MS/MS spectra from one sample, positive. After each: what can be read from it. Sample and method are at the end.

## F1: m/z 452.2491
LESS ABUNDANT [10 to 50%]: [55.0542 [C4H7+] 57.0335 [C3H5O+] 59.0492 [C3H7O+] 69.0699 [C5H9+] 71.0491 [C4H7O+] 73.0648 [C4H9O+] 81.0699 [C6H9+] 83.0855 [C6H11+] 85.0284 [C4H5O2+] 85.0648 [C5H9O+] 89.0597 [C4H9O2+] 95.0855 [C7H11+] 99.0804 [C6H11O+] 101.0596 [C5H9O2+] 109.0647 [C7H9O+] 109.1011 [C8H13+] 111.0804 [C7H11O+] 113.0596 [C6H9O2+] 115.0753 [C6H11O2+] 121.1011 123.0804 125.0597 [C7H9O2+] 131.0702 [C6H11O3+] 137.0961 [C9H13O+] 157.0858 [C8H13O3+]]
ABUNDANT [over 50%]: [97.0647 [C6H9O+] 99.0440 [C5H7O2+] 202.0777]
Result: Best ion formula, uncertain: C20H38NO10+. Another ion of the same compound would help confirm this. RT = 844 s

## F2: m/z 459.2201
LOW ABUNDANCE [up to 10%]: [138.0650 139.0728 [C6H12NaO2+] 193.0835 [C9H14NaO3+] 213.0524 271.1151 [C11H20NaO6+] 313.1621 [C14H26NaO6+] 327.1779 [C15H28NaO6+] 329.1570 [C14H26NaO7+]]
LESS ABUNDANT [10 to 50%]: [59.0604 137.0573 [C6H10NaO2+] 179.0678 [C8H12NaO3+] 181.0835 [C8H14NaO3+] 183.0627 [C7H12NaO4+] 195.0991 [C9H16NaO3+] 197.0784 [C8H14NaO4+] 211.0940 [C9H16NaO4+] 237.1097 [C11H18NaO4+] 239.1255 [C11H20NaO4+] 251.1253 [C12H20NaO4+] 253.1046 [C11H18NaO5+] 253.1409 [C12H22NaO4+] 255.1203 [C11H20NaO5+] 269.1359 [C12H22NaO5+] 311.1467 [C14H24NaO6+] 385.1832 [C17H30NaO8+] 459.2198 [C20H36NaO10+ precursor]]
ABUNDANT [over 50%]: [123.0416 [C5H8NaO2+] 202.0777]
Result: Ion C20H36NaO10+, likely [M+Na]+ of C20H36O10; structure open. RT = 850 s

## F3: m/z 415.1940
LOW ABUNDANCE [up to 10%]: [69.0699 [C5H9+] 101.0597 [C5H9O2+] 109.0647 [C7H9O+] 121.1012 165.0523 [C7H10NaO3+]]
LESS ABUNDANT [10 to 50%]: [95.0855 [C7H11+] 97.0648 [C6H9O+] 99.0441 [C5H7O2+] 109.1012 [C8H13+] 113.0597 [C6H9O2+] 123.0804 137.0573 [C6H10NaO2+] 181.0835 [C8H14NaO3+] 183.0629 [C7H12NaO4+] 193.0835 [C9H14NaO3+] 195.0991 [C9H16NaO3+] 197.0784 [C8H14NaO4+] 202.0777 207.0992 [C10H16NaO3+] 211.0942 [C9H16NaO4+] 223.0941 [C10H16NaO4+] 267.1204 [C12H20NaO5+] 283.1152 [C12H20NaO6+] 341.1573 [C15H26NaO7+]]
ABUNDANT [over 50%]: [123.0416 [C5H8NaO2+] 209.0784 [C9H14NaO4+] 255.1203 [C11H20NaO5+] 415.1940 [C18H32NaO9+ precursor]]
Result: Ion C18H32NaO9+, likely [M+Na]+ of C18H32O9; structure open. RT = 849 s

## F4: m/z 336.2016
LESS ABUNDANT [10 to 50%]: [55.0543 [C4H7+] 59.0492 [C3H7O+] 67.0542 [C5H7+] 69.0699 [C5H9+] 81.0699 [C6H9+] 83.0855 [C6H11+] 97.1012 [C7H13+] 99.0440 [C5H7O2+] 99.0804 [C6H11O+] 107.0855 [C8H11+] 109.0648 [C7H9O+] 109.1011 [C8H13+] 111.0440 [C6H7O2+] 111.0804 [C7H11O+] 113.0597 [C6H9O2+] 121.1011 123.1168 [C9H15+] 125.0597 [C7H9O2+] 135.1168 [C10H15+] 169.0859 [C9H13O3+] 202.0777 301.2891 319.2997]
ABUNDANT [over 50%]: [95.0855 [C7H11+] 97.0648 [C6H9O+] 101.0597 [C5H9O2+] 115.0753 [C6H11O2+] 123.0804]
Result: Ion C15H30NO7+, likely [M+NH4]+ of C15H26O7; structure open. RT = 843 s

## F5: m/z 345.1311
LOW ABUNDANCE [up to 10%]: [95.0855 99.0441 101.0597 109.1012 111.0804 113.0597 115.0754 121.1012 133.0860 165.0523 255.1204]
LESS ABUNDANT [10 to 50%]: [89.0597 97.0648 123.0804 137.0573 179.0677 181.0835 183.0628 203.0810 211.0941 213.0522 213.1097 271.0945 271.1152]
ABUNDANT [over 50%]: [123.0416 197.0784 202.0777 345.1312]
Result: Ranked ion formulas (unconfirmed): C17H20F3O4+ (96% of fragment height); C17H22NaO6+ (96% of fragment height). Low-mass fragments fit 133.0860 C6H13O3+, 115.0754 C6H11O2+, 113.0597 C6H9O2+, 111.0804 C7H11O+, 109.1012 C8H13+, 101.0597 C5H9O2+, 99.0441 C5H7O2+, 97.0648 C6H9O+, 95.0855 C7H11+, 89.0597 C4H9O2+. RT = 851 s

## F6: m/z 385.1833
LESS ABUNDANT [10 to 50%]: [69.0699 [C5H9+] 95.0855 [C7H11+] 97.0648 [C6H9O+] 99.0440 [C5H7O2+] 101.0597 [C5H9O2+] 109.1011 [C8H13+] 113.0597 [C6H9O2+] 121.0624 [C6H10NaO+] 121.1011 123.0804 125.0208 [C4H6NaO3+] 137.0573 [C6H10NaO2+] 177.0883 [C9H14NaO2+] 179.0679 [C8H12NaO3+] 179.1040 [C9H16NaO2+] 181.0835 [C8H14NaO3+] 183.0628 [C7H12NaO4+] 195.0991 [C9H16NaO3+] 197.0784 [C8H14NaO4+] 202.0777 209.0784 [C9H14NaO4+] 223.0939 [C10H16NaO4+] 237.1098 [C11H18NaO4+] 253.1047 [C11H18NaO5+] 311.1468 [C14H24NaO6+]]
ABUNDANT [over 50%]: [123.0416 [C5H8NaO2+] 255.1203 [C11H20NaO5+] 385.1834 [C17H30NaO8+ precursor]]
Result: Best ion formula, uncertain: C17H30NaO8+. RT = 841 s

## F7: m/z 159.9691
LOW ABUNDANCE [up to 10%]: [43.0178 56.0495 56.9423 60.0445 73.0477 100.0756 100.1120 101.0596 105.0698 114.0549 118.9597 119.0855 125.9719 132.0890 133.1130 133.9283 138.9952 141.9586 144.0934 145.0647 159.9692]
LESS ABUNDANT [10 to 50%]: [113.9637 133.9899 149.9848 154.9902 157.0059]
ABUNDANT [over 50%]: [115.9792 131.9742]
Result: Likely inorganic or metal-containing ion. RT = 853 s

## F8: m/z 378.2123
LESS ABUNDANT [10 to 50%]: [55.0543 [C4H7+] 57.0335 [C3H5O+] 59.0492 [C3H7O+] 69.0699 [C5H9+] 71.0492 [C4H7O+] 73.0648 [C4H9O+] 81.0699 [C6H9+] 85.0284 [C4H5O2+] 85.0648 [C5H9O+] 95.0491 [C6H7O+] 95.0855 [C7H11+] 99.0804 [C6H11O+] 101.0597 [C5H9O2+] 109.0648 [C7H9O+] 109.1011 [C8H13+] 111.0439 [C6H7O2+] 111.0804 [C7H11O+] 115.0753 [C6H11O2+] 121.1012 123.0804 125.0596 [C7H9O2+] 131.0703 [C6H11O3+] 137.0961 [C9H13O+] 141.0910 [C8H13O2+]]
ABUNDANT [over 50%]: [97.0648 [C6H9O+] 99.0440 [C5H7O2+] 113.0596 [C6H9O2+] 202.0777]
Result: Ion C17H32NO8+, likely [M+NH4]+ of C17H28O8; structure open. RT = 845 s.
Possible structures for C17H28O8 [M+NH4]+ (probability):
  C(OCC(COCC1CO1)(COCC1CO1)COCC1CO1)C1CO1: 0.13
  not listed: 0.87

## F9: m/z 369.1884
LOW ABUNDANCE [up to 10%]: [97.0647 [C6H9O+] 99.0440 [C5H7O2+] 109.1011 [C8H13+] 193.0833 [C9H14NaO3+] 211.0940 [C9H16NaO4+] 221.1147 [C11H18NaO3+] 223.0943 [C10H16NaO4+] 253.1409 [C12H22NaO4+] 293.1363 [C14H22NaO5+] 351.1783 [C17H28NaO6+]]
LESS ABUNDANT [10 to 50%]: [90.9766 123.0416 [C5H8NaO2+] 123.0804 137.0572 [C6H10NaO2+] 179.0678 [C8H12NaO3+] 181.0835 [C8H14NaO3+] 183.0628 [C7H12NaO4+] 195.0992 [C9H16NaO3+] 197.0783 [C8H14NaO4+] 202.0777 209.0784 [C9H14NaO4+] 237.1098 [C11H18NaO4+] 239.1255 [C11H20NaO4+] 251.1253 [C12H20NaO4+] 295.1517 [C14H24NaO5+] 311.1467 [C14H24NaO6+] 311.1830 [C15H28NaO5+]]
ABUNDANT [over 50%]: [369.1886 [C17H30NaO7+ precursor]]
Result: Ion C17H30NaO7+, likely [M+Na]+ of C17H30O7; structure open. RT = 851 s

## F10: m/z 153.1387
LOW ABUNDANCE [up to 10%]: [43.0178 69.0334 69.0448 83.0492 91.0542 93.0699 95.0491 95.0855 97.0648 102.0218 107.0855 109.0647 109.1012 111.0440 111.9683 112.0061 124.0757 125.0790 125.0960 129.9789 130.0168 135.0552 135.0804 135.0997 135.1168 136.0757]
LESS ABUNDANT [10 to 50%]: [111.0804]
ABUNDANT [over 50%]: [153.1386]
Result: The ion is C9H17N2+. Another ion of the same compound would help confirm this. RT = 851 s

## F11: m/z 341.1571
LOW ABUNDANCE [up to 10%]: [95.0855 [C7H11+] 99.0440 [C5H7O2+] 101.0597 [C5H9O2+] 109.0647 [C7H9O+] 109.1011 [C8H13+] 111.0804 [C7H11O+] 113.0597 [C6H9O2+] 115.0753 [C6H11O2+] 121.1011 137.0572 [C6H10NaO2+] 137.0961 [C9H13O+] 138.0651 193.0833 [C9H14NaO3+] 197.0782 [C8H14NaO4+] 211.0941 [C9H16NaO4+] 253.1407 [C12H22NaO4+] 267.1202 [C12H20NaO5+] 283.1151 [C12H20NaO6+] 323.1467 [C15H24NaO6+] 323.2531]
LESS ABUNDANT [10 to 50%]: [97.0648 [C6H9O+] 123.0416 [C5H8NaO2+] 123.0804 181.0834 [C8H14NaO3+] 183.0628 [C7H12NaO4+] 202.0777 209.0784 [C9H14NaO4+]]
ABUNDANT [over 50%]: [341.1572 [C15H26NaO7+ precursor]]
Result: Ion C15H26NaO7+, likely [M+Na]+ of C15H26O7; structure open. RT = 852 s

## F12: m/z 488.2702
LESS ABUNDANT [10 to 50%]: [55.0543 [C4H7+] 59.0492 [C3H7O+] 67.0542 [C5H7+] 69.0699 [C5H9+] 71.0491 [C4H7O+] 81.0699 [C6H9+] 83.0856 [C6H11+] 85.0648 [C5H9O+] 93.0699 [C7H9+] 95.0855 [C7H11+] 99.0804 [C6H11O+] 101.0597 [C5H9O2+] 107.0855 [C8H11+] 109.0648 [C7H9O+] 109.1011 [C8H13+] 111.0440 [C6H7O2+] 111.0804 [C7H11O+] 115.0754 [C6H11O2+] 121.1011 123.0416 123.1168 [C9H15+] 137.0961 [C9H13O+] 209.0784]
ABUNDANT [over 50%]: [97.0648 [C6H9O+] 99.0440 [C5H7O2+] 113.0597 [C6H9O2+] 123.0804 202.0777]
Result: Ion C20H42NO12+, likely [M+NH4]+ of C20H38O12; structure open. RT = 843 s

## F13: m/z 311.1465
LOW ABUNDANCE [up to 10%]: [69.0699 [C5H9+] 83.0855 [C6H11+] 99.0440 [C5H7O2+] 107.0855 [C8H11+] 111.0804 [C7H11O+] 121.1012 123.1168 [C9H15+] 137.0571 [C6H10NaO2+] 137.0960 [C9H13O+] 193.0835 [C9H14NaO3+] 239.1252 [C11H20NaO4+] 246.9051 247.9035 269.9211 270.9195]
LESS ABUNDANT [10 to 50%]: [95.0855 [C7H11+] 97.0648 [C6H9O+] 109.1011 [C8H13+] 123.0416 [C5H8NaO2+] 123.0804 179.0678 [C8H12NaO3+] 181.0835 [C8H14NaO3+] 195.0989 [C9H16NaO3+] 202.0777 237.1097 [C11H18NaO4+] 253.1047 [C11H18NaO5+] 253.1409 [C12H22NaO4+]]
ABUNDANT [over 50%]: [311.1466 [C14H24NaO6+ precursor]]
Result: Best ion formula, uncertain: C14H24NaO6+. RT = 852 s

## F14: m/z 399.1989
LOW ABUNDANCE [up to 10%]: [83.0855 [C6H11+] 109.0647 [C7H9O+] 137.0960 [C9H13O+] 311.1466 [C14H24NaO6+]]
LESS ABUNDANT [10 to 50%]: [95.0855 [C7H11+] 97.0648 [C6H9O+] 99.0440 [C5H7O2+] 101.0597 [C5H9O2+] 109.1012 [C8H13+] 111.0804 [C7H11O+] 113.0597 [C6H9O2+] 121.1011 123.0416 [C5H8NaO2+] 123.0804 137.0572 [C6H10NaO2+] 181.0835 [C8H14NaO3+] 183.0628 [C7H12NaO4+] 193.0835 [C9H14NaO3+] 195.0990 [C9H16NaO3+] 197.0785 [C8H14NaO4+] 202.0777 207.0992 [C10H16NaO3+] 209.0784 [C9H14NaO4+] 237.1096 [C11H18NaO4+] 251.1255 [C12H20NaO4+] 255.1203 [C11H20NaO5+] 267.1204 [C12H20NaO5+]]
ABUNDANT [over 50%]: [399.1991 [C18H32NaO8+ precursor]]
Result: Ion C18H32NaO8+, likely [M+Na]+ of C18H32O8; structure open. RT = 841 s

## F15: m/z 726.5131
LOW ABUNDANCE [up to 10%]: [83.0492 [C5H7O+] 90.9766 95.0492 95.0855 [C7H11+] 97.0647 [C6H9O+] 99.0440 [C5H7O2+] 109.0648 [C7H9O+] 109.1011 [C8H13+] 111.0804 [C7H11O+] 113.0596 [C6H9O2+] 115.0752 119.0856 121.1012 123.0416 [C5H8NaO2+] 123.0803 123.1168 137.0962 [C9H13O+] 203.0810 231.0548 295.1519 343.8466 473.8055 482.3082 [C24H45NNaO7+] 537.4879 [C34H65O4+] 551.4837]
LESS ABUNDANT [10 to 50%]: [202.0777 550.4805 [C32H65NNaO4+]]
ABUNDANT [over 50%]: [726.5126 [C38H73NNaO10+ precursor]]
Result: Ion C38H73NNaO10+, likely [M+Na]+ of C38H73NO10; structure open. Class: Sphingolipids. A better scan would help confirm this. RT = 851 s.
Possible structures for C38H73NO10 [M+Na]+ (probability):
  Alpha-Galactouronosylceramide II, CCCCCCCCCCCCCCCC(O)C(COC1OC(C(=O)O)C(O)C(O)C1O)NC(=O)C(O)CCCCCCCCCCCC: 0.28
  CCCCCCCCCCCCCCC(O)C(O)C(COC1OC(C(=O)O)C(O)C(O)C1O)NC(=O)CCCCCCCCCCCCC (in silico): 0.05
  not listed: 0.67

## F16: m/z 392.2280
LESS ABUNDANT [10 to 50%]: [55.0543 [C4H7+] 57.0335 [C3H5O+] 59.0491 [C3H7O+] 69.0699 [C5H9+] 71.0491 [C4H7O+] 81.0699 [C6H9+] 83.0855 [C6H11+] 85.0284 [C4H5O2+] 85.0648 [C5H9O+] 93.0698 [C7H9+] 95.0855 [C7H11+] 99.0804 [C6H11O+] 101.0597 [C5H9O2+] 109.0648 [C7H9O+] 109.1011 [C8H13+] 111.0440 [C6H7O2+] 111.0804 [C7H11O+] 115.0753 [C6H11O2+] 121.1011 123.0804 125.0597 [C7H9O2+] 157.0859 [C8H13O3+] 169.0859 [C9H13O3+] 202.0777 262.1778]
ABUNDANT [over 50%]: [97.0648 [C6H9O+] 99.0440 [C5H7O2+] 113.0597 [C6H9O2+]]
Result: Ion C18H34NO8+, likely [M+NH4]+ of C18H30O8; structure open. RT = 848 s

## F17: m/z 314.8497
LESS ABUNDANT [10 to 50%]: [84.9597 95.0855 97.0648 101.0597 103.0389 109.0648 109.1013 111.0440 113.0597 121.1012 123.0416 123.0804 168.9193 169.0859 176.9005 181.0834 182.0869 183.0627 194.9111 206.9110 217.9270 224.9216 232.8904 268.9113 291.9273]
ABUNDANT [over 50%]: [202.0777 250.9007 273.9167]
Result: Low-mass fragments fit 113.0597 C6H9O2+, 111.0440 C6H7O2+, 109.1013 C8H13+, 109.0648 C7H9O+, 103.0389 C4H7O3+, 101.0597 C5H9O2+, 97.0648 C6H9O+, 95.0855 C7H11+. RT = 853 s

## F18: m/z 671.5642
LOW ABUNDANCE [up to 10%]: [77.0056 [C2H5OS+] 81.0699 83.0855 [C6H11+] 89.0056 95.0855 97.0648 [C6H9O+] 99.0440 109.1011 111.1168 [C8H15+] 113.0597 123.0110 123.0416 123.0804 123.1168 125.1325 137.0572 146.0270 181.0835 197.0784 202.0777 401.2721 [C22H41O4S+] 429.3035 [C24H45O4S+] 671.5619 [C40H79O5S+ precursor]]
LESS ABUNDANT [10 to 50%]: [71.0855 [C5H11+] 73.0284 [C3H5O2+] 85.1012 [C6H13+] 97.1012 [C7H13+]]
ABUNDANT [over 50%]: [105.0004 [C3H5O2S+]]
Result: Ion C40H79O5S+, likely [M+H]+ of C40H78O5S; structure open. RT = 843 s

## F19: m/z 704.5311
LOW ABUNDANCE [up to 10%]: [81.0699 [C6H9+] 83.0855 [C6H11+] 85.1011 95.0855 [C7H11+] 97.0647 [C6H9O+] 97.1011 [C7H13+] 99.0440 101.0597 102.9847 109.1011 [C8H13+] 111.0804 111.1168 113.0597 123.0416 123.0804 123.1167 193.0165 202.0777 254.2842 492.4776 [C32H62NO2+] 511.4914 686.5203 [C38H72NO9+]]
LESS ABUNDANT [10 to 50%]: [120.9953 244.2271 [C14H30NO2+] 266.2842 [C18H36N+] 284.2948 [C18H38NO+] 528.4987 [C32H66NO4+]]
ABUNDANT [over 50%]: [510.4881 [C32H64NO3+]]
Result: Tentatively Alpha-Galactouronosylceramide II, CCCCCCCCCCCCCCCC(O)C(COC1OC(C(=O)O)C(O)C(O)C1O)NC(=O)C(O)CCCCCCCCCCCC or a related isomer (C38H73NO10, [M+H]+). Class: Sphingolipids. RT = 847 s.
Possible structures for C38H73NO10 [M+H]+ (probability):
  Alpha-Galactouronosylceramide II, CCCCCCCCCCCCCCCC(O)C(COC1OC(C(=O)O)C(O)C(O)C1O)NC(=O)C(O)CCCCCCCCCCCC: 0.66
  not listed: 0.34

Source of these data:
Source given for the study: environmental samples
Material: algae extract 15% in marine DOM
Method: laboratory 19
Extract: PPL solid-phase extraction
Study: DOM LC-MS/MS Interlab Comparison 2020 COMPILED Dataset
